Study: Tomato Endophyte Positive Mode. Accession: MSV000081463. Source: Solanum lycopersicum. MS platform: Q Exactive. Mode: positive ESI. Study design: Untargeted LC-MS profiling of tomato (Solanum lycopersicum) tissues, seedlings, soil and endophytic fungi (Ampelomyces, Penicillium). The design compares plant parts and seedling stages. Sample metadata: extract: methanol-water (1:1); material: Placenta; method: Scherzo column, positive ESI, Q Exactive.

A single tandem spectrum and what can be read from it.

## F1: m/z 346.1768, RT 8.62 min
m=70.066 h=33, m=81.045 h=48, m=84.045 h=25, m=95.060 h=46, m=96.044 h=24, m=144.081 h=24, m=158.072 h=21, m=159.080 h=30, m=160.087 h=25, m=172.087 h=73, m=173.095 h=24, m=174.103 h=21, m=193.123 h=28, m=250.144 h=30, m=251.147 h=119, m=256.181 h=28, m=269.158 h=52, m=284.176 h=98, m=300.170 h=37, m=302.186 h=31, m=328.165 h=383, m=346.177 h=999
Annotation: C18H24N3O4+; most likely C18H23N3O4 as [M+H]+. No structure assigned.
Annotated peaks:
346.177 C18H24N3O4+ (precursor)
328.165 C18H22N3O3+ (loss of H2O)
302.186 C17H24N3O2+ (loss of CO2)
300.170 C17H22N3O2+ (loss of CH2O2)
284.176 C17H22N3O+ (loss of CH2O3)
256.181 C16H22N3+ (loss of C2H2O4)
250.144 C14H20NO3+ (loss of C4H4N2O)
193.123 C12H17O2+ (loss of C6H7N3O2)
174.103 C10H12N3+ (loss of C8H12O4)
172.087 C10H10N3+ (loss of C8H14O4)
160.087 C9H10N3+ (loss of C9H14O4)
159.080 C11H11O+ (loss of C7H13N3O3)
158.072 C9H8N3+ (loss of C9H16O4)
144.081 C10H10N+
96.044 C5H6NO+
95.060 C5H7N2+
84.045 C4H6NO+
81.045 C4H5N2+
70.066 C4H8N+
